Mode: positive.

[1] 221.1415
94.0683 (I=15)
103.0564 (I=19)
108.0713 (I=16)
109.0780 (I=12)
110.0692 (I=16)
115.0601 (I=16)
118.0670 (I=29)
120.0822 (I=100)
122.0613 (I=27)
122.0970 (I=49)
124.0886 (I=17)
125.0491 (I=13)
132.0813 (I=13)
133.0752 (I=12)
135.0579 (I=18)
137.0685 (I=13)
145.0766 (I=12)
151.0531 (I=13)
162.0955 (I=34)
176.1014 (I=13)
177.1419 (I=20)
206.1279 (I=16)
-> Fragments with one fitting formula: 132.0813 C9H10N+, 122.0970 C8H12N+. Eluted at 4.4 min.

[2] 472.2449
112.0857 (I=10) = C5H10N3+
123.0442 (I=9) = C7H7O2+
124.0452 (I=8)
127.0397 (I=13) = C6H7O3+
135.0454 (I=8)
160.0818 (I=9)
163.0398 (I=40) = C9H7O3+
164.0470 (I=11) = C9H8O3+•
164.0686 (I=9)
165.0575 (I=10)
180.0676 (I=8)
205.1015 (I=9) = C16H13+
222.1150 (I=100) = C15H14N2+•
223.1145 (I=21)
234.1107 (I=12) = C13H16NO3+
293.1877 (I=13)
310.2121 (I=20) = C16H28N3O3+ loss of C9H6O3
340.1538 (I=9) = C20H22NO4+ loss of C5H12N2O2
357.1522 (I=8)
408.1821 (I=8) = C24H26NO5+ loss of CH8N2O
470.2173 (I=10)
472.2445 (I=48) = C25H34N3O6+ precursor
-> [M+H]+ of C25H33N3O6; best candidate, uncertain: O=C(C=Cc1ccc(O)c(O)c1)NCCCCNCCCNC(=O)CCc1ccc(O)c(O)c1. Eluted at 4.4 min.
Candidates for C25H33N3O6 [M+H]+, with the chance of each: O=C(C=Cc1ccc(O)c(O)c1)NCCCCNCCCNC(=O)CCc1ccc(O)c(O)c1, p=60%; other, p=40%

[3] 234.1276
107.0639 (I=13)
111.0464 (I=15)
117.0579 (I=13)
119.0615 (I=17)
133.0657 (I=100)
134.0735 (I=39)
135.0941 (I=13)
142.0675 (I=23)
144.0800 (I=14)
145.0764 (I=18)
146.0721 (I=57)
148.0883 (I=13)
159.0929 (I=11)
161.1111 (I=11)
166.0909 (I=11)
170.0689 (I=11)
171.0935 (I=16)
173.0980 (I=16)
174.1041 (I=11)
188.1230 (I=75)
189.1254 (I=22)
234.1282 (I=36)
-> Neutral losses: CH2O2 to 188.1230. Eluted at 4.5 min.

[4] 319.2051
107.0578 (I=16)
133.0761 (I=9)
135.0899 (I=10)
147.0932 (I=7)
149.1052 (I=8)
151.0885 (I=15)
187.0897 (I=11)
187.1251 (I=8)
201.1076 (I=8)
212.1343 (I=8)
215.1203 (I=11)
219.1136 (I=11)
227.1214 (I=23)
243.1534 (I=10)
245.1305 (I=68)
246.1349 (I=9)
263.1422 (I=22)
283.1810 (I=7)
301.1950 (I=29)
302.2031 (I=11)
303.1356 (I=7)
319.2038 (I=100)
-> Neutral losses: H2O to 301.1950, C4H8 to 263.1422. Formula candidates: C15H31N2O3S+ 0.13. Eluted at 4.5 min.

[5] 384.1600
111.0496 (I=15)
121.0673 (I=15)
148.1121 (I=17)
159.0810 (I=15)
160.0787 (I=15)
161.1037 (I=15)
162.0902 (I=17) = C10H12NO+
163.0445 (I=20)
227.1462 (I=17)
236.0996 (I=15) = C17H13F+•
236.1233 (I=23)
250.1328 (I=25)
260.1668 (I=15)
278.1331 (I=41) = C19H17FN+ loss of C3H6O4
294.1280 (I=46)
306.1257 (I=17)
320.1456 (I=24) = C21H19FNO+ loss of CH2O2 + H2O
324.1374 (I=100) = C20H19FNO2+ loss of C2H4O2
325.1411 (I=24)
348.1317 (I=23)
366.1460 (I=22)
382.1929 (I=18)
-> Ion formula probably C22H23FNO4+. Eluted at 4.6 min.
Candidates for C22H22FNO4 [M+H]+, with the chance of each: COC(=O)Cc1ccc2c(c1)NC(=O)CCCCC(C=O)c1cc(F)cc-2c1, p=19%; other, p=81%

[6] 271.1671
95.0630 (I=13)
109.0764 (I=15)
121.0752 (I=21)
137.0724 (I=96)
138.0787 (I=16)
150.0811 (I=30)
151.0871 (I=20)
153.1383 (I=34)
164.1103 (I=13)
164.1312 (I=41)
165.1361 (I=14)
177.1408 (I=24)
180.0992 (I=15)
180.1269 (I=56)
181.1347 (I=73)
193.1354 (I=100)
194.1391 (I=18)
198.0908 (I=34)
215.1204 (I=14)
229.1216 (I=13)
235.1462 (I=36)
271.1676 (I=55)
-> Neutral losses: 2 H2O to 235.1462. Fragments with one fitting formula: 153.1383 C9H17N2+, 109.0764 C6H9N2+. Eluted at 4.6 min.

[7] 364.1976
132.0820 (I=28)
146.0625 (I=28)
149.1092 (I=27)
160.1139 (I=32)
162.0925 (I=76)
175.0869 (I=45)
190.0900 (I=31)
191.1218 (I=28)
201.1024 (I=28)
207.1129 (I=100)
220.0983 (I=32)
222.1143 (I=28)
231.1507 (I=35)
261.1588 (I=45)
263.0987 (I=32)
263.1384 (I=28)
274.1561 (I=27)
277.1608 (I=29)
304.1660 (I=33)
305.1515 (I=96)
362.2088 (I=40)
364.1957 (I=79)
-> Unknown. Eluted at 4.6 min.

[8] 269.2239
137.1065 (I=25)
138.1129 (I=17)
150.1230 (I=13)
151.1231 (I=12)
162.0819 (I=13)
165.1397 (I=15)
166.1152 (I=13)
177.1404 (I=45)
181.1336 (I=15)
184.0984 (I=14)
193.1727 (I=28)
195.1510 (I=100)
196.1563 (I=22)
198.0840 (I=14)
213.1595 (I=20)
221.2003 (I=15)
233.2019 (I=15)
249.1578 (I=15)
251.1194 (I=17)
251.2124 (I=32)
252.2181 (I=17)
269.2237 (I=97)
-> Neutral losses: H2O to 251.2124, 2 H2O to 233.2019. Fragments with one fitting formula: 165.1397 C10H17N2+, 151.1231 C9H15N2+. Eluted at 4.6 min.

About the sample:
Source: Solanum tuberosum
Instrument: maXis Impact
This injection: strain: All Red; method: C18 reversed-phase, positive polarity, maXis Impact; flesh color: Red; material: potato tuber; treatment: Chips
Title: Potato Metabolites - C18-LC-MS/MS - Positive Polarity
